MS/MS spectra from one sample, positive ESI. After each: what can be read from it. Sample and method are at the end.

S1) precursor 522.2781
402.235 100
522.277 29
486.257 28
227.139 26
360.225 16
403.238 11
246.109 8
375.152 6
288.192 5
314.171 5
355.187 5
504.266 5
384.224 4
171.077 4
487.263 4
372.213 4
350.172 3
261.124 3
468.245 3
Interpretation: Tentative composition C21H40N5O10+. This ion alone may not settle the call. Estimated probability 0.57. RT = 1.5 min.
Peak assignments: m/z 522.277 C21H40N5O10+ precursor; m/z 504.266 C21H38N5O9+ (H2O lost); m/z 486.257 C21H36N5O8+ (2 H2O lost); m/z 375.152 C14H23N4O8+; m/z 360.225 C15H30N5O5+; m/z 355.187 C17H27N2O6+; m/z 314.171 C14H24N3O5+; m/z 288.192 C13H26N3O4+; m/z 246.109 C9H16N3O5+; m/z 227.139 C11H19N2O3+; m/z 171.077 C7H11N2O3+

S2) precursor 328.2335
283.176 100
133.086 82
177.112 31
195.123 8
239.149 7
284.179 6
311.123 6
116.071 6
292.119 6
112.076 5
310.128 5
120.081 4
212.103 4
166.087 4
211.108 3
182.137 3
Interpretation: Ion C14H34NO7+, likely [M+NH4]+ of C14H30O7; structure open. Likely class: Organooxygen compounds. Estimated probability 0.78. RT = 1.6 min.
Ranked candidates for C14H30O7 [M+NH4]+: 47% CCOCCOCCOCCOCCOCCOCCO; 53% other
Peak assignments: m/z 283.176 C12H27O7+ (C2H7N lost); m/z 239.149 C10H23O6+ (C4H11NO lost); m/z 195.123 C8H19O5+; m/z 177.112 C8H17O4+; m/z 166.087 C9H12NO2+; m/z 133.086 C6H13O3+

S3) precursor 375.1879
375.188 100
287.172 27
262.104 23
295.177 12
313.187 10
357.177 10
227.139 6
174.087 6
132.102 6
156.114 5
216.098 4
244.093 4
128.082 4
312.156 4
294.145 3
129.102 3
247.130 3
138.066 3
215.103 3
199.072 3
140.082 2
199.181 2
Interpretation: Tentative composition C15H27N4O7+. Estimated probability 0.64. RT = 1.7 min.
Peak assignments: m/z 375.188 C15H27N4O7+ precursor; m/z 357.177 C15H25N4O6+ (H2O lost); m/z 313.187 C14H25N4O4+ (CH2O3 lost); m/z 312.156 C14H22N3O5+ (CH5NO2 lost); m/z 295.177 C14H23N4O3+ (CH4O4 lost); m/z 294.145 C14H20N3O4+ (CH7NO3 lost); m/z 287.172 C12H23N4O4+ (C3H4O3 lost); m/z 262.104 C9H16N3O6+; m/z 247.130 C10H19N2O5+; m/z 244.093 C9H14N3O5+; m/z 227.139 C11H19N2O3+; m/z 216.098 C8H14N3O4+; m/z 215.103 C9H15N2O4+; m/z 199.181 C11H23N2O+; m/z 199.072 C8H11N2O4+; m/z 174.087 C6H12N3O3+; m/z 156.114 C7H14N3O+; m/z 140.082 C6H10N3O+; m/z 138.066 C6H8N3O+; m/z 132.102 C6H14NO2+; m/z 129.102 C6H13N2O+; m/z 128.082 C5H10N3O+

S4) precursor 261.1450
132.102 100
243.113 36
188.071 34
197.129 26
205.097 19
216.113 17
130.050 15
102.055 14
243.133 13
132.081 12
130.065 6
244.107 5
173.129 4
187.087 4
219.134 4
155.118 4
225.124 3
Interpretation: Ion C11H21N2O5+, likely [M+H]+ of C11H20N2O5; structure open. Likely class: Carboxylic acids and derivatives. Estimated probability 0.82. RT = 1.7 min.
Peak assignments: m/z 243.133 C11H19N2O4+ (H2O lost); m/z 197.129 C10H17N2O2+ (CH2O2 + H2O lost); m/z 173.129 C8H17N2O2+ (C3H4O3 lost); m/z 132.102 C6H14NO2+; m/z 132.081 C9H10N+; m/z 130.065 C9H8N+; m/z 130.050 C5H8NO3+; m/z 102.055 C4H8NO2+

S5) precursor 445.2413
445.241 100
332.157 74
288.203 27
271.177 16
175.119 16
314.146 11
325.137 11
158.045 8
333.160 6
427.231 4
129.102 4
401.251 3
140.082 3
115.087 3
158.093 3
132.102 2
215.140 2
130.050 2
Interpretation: Formula candidates: C18H33N6O7+ (93% of fragment height). Fragments with one fitting formula: 158.045 C6H8NO4+, 129.102 C6H13N2O+. RT = 1.7 min

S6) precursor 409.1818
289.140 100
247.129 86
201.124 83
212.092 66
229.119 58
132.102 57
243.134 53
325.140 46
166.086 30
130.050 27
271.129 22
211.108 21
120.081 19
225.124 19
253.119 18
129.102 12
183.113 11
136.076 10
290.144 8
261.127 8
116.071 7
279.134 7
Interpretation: Ion C16H29N2O10+, likely [M+H]+ of C16H28N2O10; structure open. Estimated probability 0.78. RT = 1.7 min.
Peak assignments: m/z 325.140 C15H21N2O6+ (CH8O4 lost); m/z 289.140 C12H21N2O6+; m/z 279.134 C14H19N2O4+; m/z 271.129 C12H19N2O5+; m/z 247.129 C10H19N2O5+; m/z 243.134 C11H19N2O4+; m/z 229.119 C10H17N2O4+; m/z 225.124 C11H17N2O3+; m/z 212.092 C10H14NO4+; m/z 211.108 C10H15N2O3+; m/z 201.124 C9H17N2O3+; m/z 183.113 C9H15N2O2+; m/z 166.086 C9H12NO2+; m/z 136.076 C8H10NO+; m/z 132.102 C6H14NO2+; m/z 130.050 C5H8NO3+; m/z 129.102 C6H13N2O+; m/z 116.071 C5H10NO2+

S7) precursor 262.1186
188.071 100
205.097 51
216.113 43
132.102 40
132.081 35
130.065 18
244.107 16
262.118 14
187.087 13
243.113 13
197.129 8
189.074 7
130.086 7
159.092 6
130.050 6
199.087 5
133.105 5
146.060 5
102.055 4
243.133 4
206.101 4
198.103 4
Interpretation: Tentatively Glycyl-tryptophan, NCC(=O)NC(Cc1c[nH]c2ccccc12)C(=O)O or a related isomer (C13H15N3O3, [M+H]+). Likely class: Carboxylic acids and derivatives. Estimated probability 0.64. RT = 1.7 min.
Ranked candidates for C13H15N3O3 [M+H]+: 64% Glycyl-tryptophan, NCC(=O)NC(Cc1c[nH]c2ccccc12)C(=O)O; 36% other
Peak assignments: m/z 262.118 C13H16N3O3+ precursor; m/z 244.107 C13H14N3O2+ (H2O lost); m/z 216.113 C12H14N3O+ (CH2O2 lost); m/z 205.097 C11H13N2O2+ (C2H3NO lost); m/z 199.087 C12H11N2O+ (CH5NO2 lost); m/z 188.071 C11H10NO2+ (C2H6N2O lost); m/z 187.087 C11H11N2O+ (C2H5NO2 lost); m/z 159.092 C10H11N2+; m/z 146.060 C9H8NO+; m/z 132.081 C9H10N+; m/z 130.086 C6H12NO2+; m/z 130.065 C9H8N+; m/z 130.050 C5H8NO3+; m/z 102.055 C4H8NO2+

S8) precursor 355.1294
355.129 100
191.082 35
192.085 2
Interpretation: Tentative composition C14H24N2NaO5S+. This ion alone may not settle the call. Estimated probability 0.53. RT = 1.7 min.
Peak assignments: m/z 355.129 C14H24N2NaO5S+ precursor; m/z 191.082 C10H11N2O2+

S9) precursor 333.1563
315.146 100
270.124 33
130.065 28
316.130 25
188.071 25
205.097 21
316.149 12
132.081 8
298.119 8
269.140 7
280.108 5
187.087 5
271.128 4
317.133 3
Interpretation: Tentatively Glutaminyl-tryptophan, NC(=O)CCC(N)C(=O)NC(Cc1c[nH]c2ccccc12)C(=O)O or a related isomer (C16H20N4O4, [M+H]+). Likely class: Carboxylic acids and derivatives. Estimated probability 0.62. RT = 1.7 min.
Ranked candidates for C16H20N4O4 [M+H]+: 62% Glutaminyl-tryptophan, NC(=O)CCC(N)C(=O)NC(Cc1c[nH]c2ccccc12)C(=O)O; 4% NC(=O)C(N)CCC(=O)NC(Cc1c[nH]c2ccccc12)C(=O)O; 34% other
Peak assignments: m/z 316.130 C16H18N3O4+ (NH3 lost); m/z 315.146 C16H19N4O3+ (H2O lost); m/z 298.119 C16H16N3O3+ (H2O + NH3 lost); m/z 280.108 C16H14N3O2+ (2 H2O + NH3 lost); m/z 270.124 C15H16N3O2+ (CH5NO2 lost); m/z 269.140 C15H17N4O+ (CH2O2 + H2O lost); m/z 205.097 C11H13N2O2+; m/z 188.071 C11H10NO2+; m/z 187.087 C11H11N2O+; m/z 132.081 C9H10N+; m/z 130.065 C9H8N+

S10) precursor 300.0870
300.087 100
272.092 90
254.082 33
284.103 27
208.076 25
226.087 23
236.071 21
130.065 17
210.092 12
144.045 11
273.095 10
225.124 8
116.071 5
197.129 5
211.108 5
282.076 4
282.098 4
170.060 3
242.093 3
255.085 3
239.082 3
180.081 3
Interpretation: Ion C16H14NO5+, likely [M+H]+ of C16H13NO5; structure open. Estimated probability 0.85. RT = 1.7 min.
Peak assignments: m/z 300.087 C16H14NO5+ precursor; m/z 282.076 C16H12NO4+ (H2O lost); m/z 272.092 C15H14NO4+ (CO lost); m/z 254.082 C15H12NO3+ (CH2O2 lost); m/z 236.071 C15H10NO2+ (CH2O2 + H2O lost); m/z 226.087 C14H12NO2+ (C2H2O3 lost); m/z 210.092 C14H12NO+ (C2H2O4 lost); m/z 208.076 C14H10NO+ (C2H4O4 lost); m/z 144.045 C9H6NO+; m/z 130.065 C9H8N+

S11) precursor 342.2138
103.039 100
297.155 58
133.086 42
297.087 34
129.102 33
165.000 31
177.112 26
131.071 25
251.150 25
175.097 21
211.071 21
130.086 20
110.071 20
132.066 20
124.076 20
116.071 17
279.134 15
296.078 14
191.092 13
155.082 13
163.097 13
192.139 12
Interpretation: Composition C15H28N5O4+; not identified further. This scan alone may not settle the call. Estimated probability 0.91. RT = 1.7 min.
Peak assignments: m/z 297.155 C13H21N4O4+ (C2H7N lost); m/z 251.150 C12H19N4O2+ (C3H9NO2 lost); m/z 211.071 C9H11N2O4+; m/z 192.139 C12H18NO+; m/z 175.097 C8H15O4+; m/z 163.097 C7H15O4+; m/z 155.082 C7H11N2O2+; m/z 132.066 C5H10NO3+; m/z 131.071 C6H11O3+; m/z 130.086 C6H12NO2+; m/z 129.102 C6H13N2O+; m/z 124.076 C7H10NO+; m/z 116.071 C5H10NO2+; m/z 110.071 C5H8N3+; m/z 103.039 C4H7O3+

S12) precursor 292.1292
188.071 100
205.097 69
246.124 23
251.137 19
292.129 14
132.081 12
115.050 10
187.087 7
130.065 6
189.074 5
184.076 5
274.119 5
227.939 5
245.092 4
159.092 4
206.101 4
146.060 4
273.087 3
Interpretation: Likely NC(CO)C(=O)NC(Cc1c[nH]c2ccccc12)C(=O)O or a close isomer (C14H17N3O4, [M+H]+). Likely class: Carboxylic acids and derivatives. Estimated probability 0.70. RT = 1.8 min.
Ranked candidates for C14H17N3O4 [M+H]+: 70% NC(CO)C(=O)NC(Cc1c[nH]c2ccccc12)C(=O)O; 30% other
Peak assignments: m/z 292.129 C14H18N3O4+ precursor; m/z 274.119 C14H16N3O3+ (H2O lost); m/z 246.124 C13H16N3O2+ (CH2O2 lost); m/z 245.092 C13H13N2O3+ (CH5NO lost); m/z 205.097 C11H13N2O2+ (C3H5NO2 lost); m/z 188.071 C11H10NO2+; m/z 187.087 C11H11N2O+; m/z 184.076 C12H10NO+; m/z 159.092 C10H11N2+; m/z 132.081 C9H10N+; m/z 130.065 C9H8N+; m/z 115.050 C4H7N2O2+

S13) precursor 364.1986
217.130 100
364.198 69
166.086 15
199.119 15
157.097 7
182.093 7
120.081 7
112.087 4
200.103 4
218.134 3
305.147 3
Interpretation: Tentatively CC(=O)NC(CCCN=C(N)N)C(=O)NC(Cc1ccccc1)C(=O)O or a related isomer (C17H25N5O4, [M+H]+). Likely class: Polypeptides. Estimated probability 0.52. RT = 1.8 min.
Ranked candidates for C17H25N5O4 [M+H]+: 41% CC(=O)NC(CCCN=C(N)N)C(=O)NC(Cc1ccccc1)C(=O)O; 59% other
Peak assignments: m/z 364.198 C17H26N5O4+ precursor; m/z 217.130 C8H17N4O3+; m/z 199.119 C8H15N4O2+; m/z 182.093 C8H12N3O2+; m/z 166.086 C9H12NO2+; m/z 157.097 C7H13N2O2+; m/z 112.087 C5H10N3+

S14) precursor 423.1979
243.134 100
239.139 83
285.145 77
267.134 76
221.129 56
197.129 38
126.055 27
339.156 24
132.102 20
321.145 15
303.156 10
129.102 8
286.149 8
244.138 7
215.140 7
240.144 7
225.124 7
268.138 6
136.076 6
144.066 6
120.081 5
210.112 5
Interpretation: Neutral losses: C6H12O6 to 243.134. Fragments with one fitting formula: 144.066 C6H10NO3+, 136.076 C8H10NO+, 132.102 C6H14NO2+, 129.102 C6H13N2O+, 126.055 C6H8NO2+. RT = 1.8 min

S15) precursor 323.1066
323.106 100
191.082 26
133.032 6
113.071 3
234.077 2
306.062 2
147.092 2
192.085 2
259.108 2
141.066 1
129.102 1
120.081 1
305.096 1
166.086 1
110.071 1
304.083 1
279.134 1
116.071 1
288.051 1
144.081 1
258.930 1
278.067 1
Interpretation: Formula candidates: C15H19N2O4S+ (81% of fragment height). The first would be C15H18N2O4S as [M+H]+. If C15H19N2O4S+: fragments: 305.096 C15H17N2O3S+, 259.108 C14H15N2O3+, 234.077 C12H12NO4+, 191.082 C10H11N2O2+, 166.086 C9H12NO2+, 147.092 C9H11N2+, 141.066 C6H9N2O2+, 133.032 C5H9O2S+, 129.102 C6H13N2O+, 113.071 C5H9N2O+. RT = 1.8 min

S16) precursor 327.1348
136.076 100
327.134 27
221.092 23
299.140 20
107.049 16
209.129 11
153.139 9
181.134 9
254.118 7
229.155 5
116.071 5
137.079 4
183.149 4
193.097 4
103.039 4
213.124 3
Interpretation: Tentatively O=C1NC(Cc2ccc(O)cc2)C(=O)NC1Cc1ccc(O)cc1 or a related isomer (C18H18N2O4, [M+H]+). Estimated probability 0.67. RT = 1.8 min.
Ranked candidates for C18H18N2O4 [M+H]+: 67% O=C1NC(Cc2ccc(O)cc2)C(=O)NC1Cc1ccc(O)cc1; 33% other
Peak assignments: m/z 327.134 C18H19N2O4+ precursor; m/z 299.140 C17H19N2O3+ (CO lost); m/z 254.118 C16H16NO2+ (C2H3NO2 lost); m/z 221.092 C11H13N2O3+; m/z 136.076 C8H10NO+; m/z 116.071 C5H10NO2+; m/z 107.049 C7H7O+

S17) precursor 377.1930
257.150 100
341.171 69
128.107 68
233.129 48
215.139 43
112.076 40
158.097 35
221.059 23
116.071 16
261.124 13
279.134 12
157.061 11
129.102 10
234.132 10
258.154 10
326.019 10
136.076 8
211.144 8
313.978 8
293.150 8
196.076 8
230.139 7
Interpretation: Tentative composition C16H29N2O8+. This scan alone may not settle the call. Estimated probability 0.72. RT = 1.8 min.
Peak assignments: m/z 341.171 C16H25N2O6+ (2 H2O lost); m/z 293.150 C15H21N2O4+ (CH8O4 lost); m/z 279.134 C14H19N2O4+ (C2H10O4 lost); m/z 261.124 C14H17N2O3+; m/z 257.150 C12H21N2O4+; m/z 233.129 C13H17N2O2+; m/z 230.139 C11H20NO4+; m/z 215.139 C10H19N2O3+; m/z 211.144 C11H19N2O2+; m/z 196.076 C13H10NO+; m/z 158.097 C11H12N+; m/z 157.061 C6H9N2O3+; m/z 136.076 C8H10NO+; m/z 129.102 C6H13N2O+; m/z 128.107 C7H14NO+; m/z 116.071 C5H10NO2+; m/z 112.076 C6H10NO+

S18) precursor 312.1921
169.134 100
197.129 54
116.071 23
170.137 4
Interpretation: Tentatively Pro-Val-Pro, CC(C)C(NC(=O)C1CCCN1)C(=O)N1CCCC1C(=O)O or a related isomer (C15H25N3O4, [M+H]+). Likely class: Carboxylic acids and derivatives. Estimated probability 0.52. RT = 1.8 min.
Ranked candidates for C15H25N3O4 [M+H]+: 30% Pro-Val-Pro, CC(C)C(NC(=O)C1CCCN1)C(=O)N1CCCC1C(=O)O; 11% Val-pro-pro, CC(C)C(N)C(=O)N1CCCC1C(=O)N1CCCC1C(=O)O; 59% other
Peak assignments: m/z 197.129 C10H17N2O2+; m/z 169.134 C9H17N2O+; m/z 116.071 C5H10NO2+

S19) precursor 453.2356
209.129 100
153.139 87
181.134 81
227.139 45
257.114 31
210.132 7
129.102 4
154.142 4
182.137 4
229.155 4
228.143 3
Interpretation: Ion C21H33N4O7+, likely [M+H]+ of C21H32N4O7; structure open. Estimated probability 0.86. RT = 1.9 min.
Peak assignments: m/z 257.114 C11H17N2O5+; m/z 227.139 C11H19N2O3+; m/z 209.129 C11H17N2O2+; m/z 181.134 C10H17N2O+; m/z 153.139 C9H17N2+; m/z 129.102 C6H13N2O+

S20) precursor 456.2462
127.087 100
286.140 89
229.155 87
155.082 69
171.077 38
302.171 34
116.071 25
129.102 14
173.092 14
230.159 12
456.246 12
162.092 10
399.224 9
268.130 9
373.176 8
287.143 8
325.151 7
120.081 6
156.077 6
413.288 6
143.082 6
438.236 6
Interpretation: Ion C20H34N5O7+, likely [M+H]+ of C20H33N5O7; structure open. Estimated probability 0.89. RT = 1.9 min.
Peak assignments: m/z 456.246 C20H34N5O7+ precursor; m/z 438.236 C20H32N5O6+ (H2O lost); m/z 399.224 C18H31N4O6+ (C2H3NO lost); m/z 325.151 C14H21N4O5+; m/z 302.171 C13H24N3O5+; m/z 286.140 C12H20N3O5+; m/z 268.130 C12H18N3O4+; m/z 229.155 C11H21N2O3+; m/z 173.092 C7H13N2O3+; m/z 171.077 C7H11N2O3+; m/z 162.092 C10H12NO+; m/z 156.077 C6H10N3O2+; m/z 155.082 C7H11N2O2+; m/z 143.082 C6H11N2O2+; m/z 129.102 C6H13N2O+; m/z 127.087 C6H11N2O+; m/z 116.071 C5H10NO2+

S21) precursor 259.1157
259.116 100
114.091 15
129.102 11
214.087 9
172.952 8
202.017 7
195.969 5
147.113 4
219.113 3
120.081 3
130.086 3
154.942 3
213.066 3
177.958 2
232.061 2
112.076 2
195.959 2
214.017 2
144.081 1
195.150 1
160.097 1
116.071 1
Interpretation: Fragments with one fitting formula: 147.113 C6H15N2O2+, 130.086 C6H12NO2+, 129.102 C6H13N2O+, 116.071 C5H10NO2+, 114.091 C6H12NO+, 112.076 C6H10NO+. RT = 1.9 min

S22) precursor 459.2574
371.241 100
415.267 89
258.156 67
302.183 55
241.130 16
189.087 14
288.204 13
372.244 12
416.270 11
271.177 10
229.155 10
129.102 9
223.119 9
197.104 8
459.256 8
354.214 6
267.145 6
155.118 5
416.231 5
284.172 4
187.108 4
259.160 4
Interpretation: Neutral losses: CO2 to 415.267. Fragments with one fitting formula: 155.118 C8H15N2O+, 129.102 C6H13N2O+. RT = 1.9 min

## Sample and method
Organism: Brevibacillus sp. CF112
MS platform: Q Exactive
Sample metadata: extract: methanol-water (1:1); strain: Brevibacillus sp. CF112; material: culture supernatant; method: C18 reverse phase, positive mode, Q Exactive; medium: R2A
Title: Populus trees 153 microbial isolates
Tags: Populus tree, Plant-microbiome
